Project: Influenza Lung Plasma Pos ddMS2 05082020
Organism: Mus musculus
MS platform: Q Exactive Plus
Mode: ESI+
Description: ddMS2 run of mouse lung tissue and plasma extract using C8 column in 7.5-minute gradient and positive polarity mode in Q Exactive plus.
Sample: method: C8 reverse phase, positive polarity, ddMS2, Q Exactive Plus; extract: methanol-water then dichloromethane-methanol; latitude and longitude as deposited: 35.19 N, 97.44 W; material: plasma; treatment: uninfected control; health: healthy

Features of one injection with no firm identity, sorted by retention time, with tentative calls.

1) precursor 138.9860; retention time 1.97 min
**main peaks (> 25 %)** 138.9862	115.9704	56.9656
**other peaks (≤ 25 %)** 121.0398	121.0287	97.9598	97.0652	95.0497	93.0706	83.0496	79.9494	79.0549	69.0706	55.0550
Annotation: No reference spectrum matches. Formula: undetermined.

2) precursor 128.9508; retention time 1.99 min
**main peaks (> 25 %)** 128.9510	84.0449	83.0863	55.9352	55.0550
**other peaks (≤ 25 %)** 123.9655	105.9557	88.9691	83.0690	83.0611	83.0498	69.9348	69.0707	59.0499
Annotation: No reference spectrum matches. Formula: undetermined.

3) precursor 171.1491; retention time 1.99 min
**main peaks (> 25 %)** 171.1495 [precursor]	89.0715 [C3H9N2O+]	88.9531	83.0862 [C6H11+]	72.0451 [C3H6NO+]
**other peaks (≤ 25 %)** 142.9820	116.9666	107.0860 [C8H11+]	106.9639	105.0340	97.0081	93.0705 [C7H9+]	69.0705 [C5H9+]	55.0551 [C4H7+]
Annotation: Likely formula C9H18N2O ([M+H]+, ion C9H19N2O+).
Chance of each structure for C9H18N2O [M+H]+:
- 3-Cyclohexyl-1,1-dimethylurea, CN(C)C(=O)NC1CCCCC1 (39%)
- something else (61%)

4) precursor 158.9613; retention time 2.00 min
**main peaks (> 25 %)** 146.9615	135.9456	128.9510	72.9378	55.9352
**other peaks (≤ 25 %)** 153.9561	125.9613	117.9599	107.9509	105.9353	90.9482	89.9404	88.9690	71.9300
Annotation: Likely inorganic or metal-containing ion.

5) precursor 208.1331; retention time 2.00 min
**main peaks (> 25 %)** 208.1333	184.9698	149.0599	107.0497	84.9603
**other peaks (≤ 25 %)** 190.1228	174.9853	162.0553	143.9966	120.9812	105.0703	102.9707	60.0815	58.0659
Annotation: The ion is C12H18NO2+. This scan alone may not settle the call.

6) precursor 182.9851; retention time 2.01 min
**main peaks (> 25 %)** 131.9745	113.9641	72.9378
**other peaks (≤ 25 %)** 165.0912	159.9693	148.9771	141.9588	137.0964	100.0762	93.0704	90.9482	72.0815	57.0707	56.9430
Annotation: Likely inorganic or metal-containing ion.

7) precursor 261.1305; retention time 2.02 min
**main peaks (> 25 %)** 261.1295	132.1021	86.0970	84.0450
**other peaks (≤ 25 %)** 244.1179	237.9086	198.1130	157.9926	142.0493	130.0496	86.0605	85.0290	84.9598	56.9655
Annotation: Likely inorganic or metal-containing ion. This scan alone may not settle the call.

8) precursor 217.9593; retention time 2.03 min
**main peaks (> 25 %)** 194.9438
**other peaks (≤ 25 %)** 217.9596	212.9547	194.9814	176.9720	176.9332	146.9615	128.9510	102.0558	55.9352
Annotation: Likely inorganic or metal-containing ion.

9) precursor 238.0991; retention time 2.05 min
**main peaks (> 25 %)** 238.0999 [precursor]	221.0365	193.0418 [C11H10ClO+]	186.0678 [C9H13ClNO+]	125.0155 [C7H6Cl+ chlorobenzyl]
**other peaks (≤ 25 %)** 220.0889 [C13H15ClN+]	207.0575 [C12H12ClO+]	185.0601 [C9H12ClNO+•]	179.0624 [C11H12Cl+]	168.0572	163.0311 [C10H8Cl+]	158.0728	151.0314 [C9H8Cl+]	68.9978
Annotation: Likely Ketamine, CNC1(c2ccccc2Cl)CCCCC1=O (C13H16ClNO, [M+H]+). Class: Benzene and substituted derivatives.
Chance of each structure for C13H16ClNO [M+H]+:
- Ketamine, CNC1(c2ccccc2Cl)CCCCC1=O (79%)
- 1-(2-chlorophenyl)-2-methyliminocyclohexan-1-ol, CN=C1CCCCC1(O)c1ccccc1Cl (9%)
- something else (12%)

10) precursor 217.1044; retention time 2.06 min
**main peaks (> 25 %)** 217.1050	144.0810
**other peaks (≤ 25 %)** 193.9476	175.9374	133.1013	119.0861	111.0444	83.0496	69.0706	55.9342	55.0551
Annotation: Best ion formula, uncertain: C8H18NaO5+. This ion alone may not settle the call.

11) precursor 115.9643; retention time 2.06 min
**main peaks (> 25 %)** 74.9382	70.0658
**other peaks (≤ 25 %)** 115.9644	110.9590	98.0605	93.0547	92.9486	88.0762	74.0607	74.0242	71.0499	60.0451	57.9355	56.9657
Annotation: Probably not a sample metabolite as such: nickel adduct ion, NiC2H4NO+. This scan alone may not settle the call.

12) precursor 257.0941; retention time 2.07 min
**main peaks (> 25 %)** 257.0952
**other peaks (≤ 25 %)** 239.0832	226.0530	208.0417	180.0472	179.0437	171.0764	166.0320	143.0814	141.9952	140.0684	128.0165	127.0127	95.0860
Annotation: Probably not a sample metabolite as such: iron adduct ion, FeC10H21N2O2+.

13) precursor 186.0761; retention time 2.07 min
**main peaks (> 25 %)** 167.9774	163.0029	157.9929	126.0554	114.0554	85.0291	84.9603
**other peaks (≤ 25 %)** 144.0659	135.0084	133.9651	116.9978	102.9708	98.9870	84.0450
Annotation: The ion is C8H12NO4+. This scan alone may not settle the call.

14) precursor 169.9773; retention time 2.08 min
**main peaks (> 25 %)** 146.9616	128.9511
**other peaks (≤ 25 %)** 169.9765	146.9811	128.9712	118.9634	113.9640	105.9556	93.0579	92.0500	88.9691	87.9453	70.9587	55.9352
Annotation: Likely inorganic or metal-containing ion.

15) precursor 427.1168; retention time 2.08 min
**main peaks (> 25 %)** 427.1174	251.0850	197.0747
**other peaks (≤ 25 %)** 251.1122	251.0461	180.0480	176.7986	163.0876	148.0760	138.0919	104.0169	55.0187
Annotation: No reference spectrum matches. Tentative formulas, best first: C18H23N2O8S+ (94% of fragment height). If right, neutral C18H22N2O8S, [M+H]+. Assuming C18H23N2O8S+: peaks explained: 251.0850 C12H15N2O2S+, 197.0747 C9H13N2OS+, 180.0480 C9H10NOS+, 148.0760 C9H10NO+, 138.0919 C8H12NO+, 104.0169 C3H6NOS+, 55.0187 C3H3O+. Mass differences fit C6H8O6 to 251.0850.
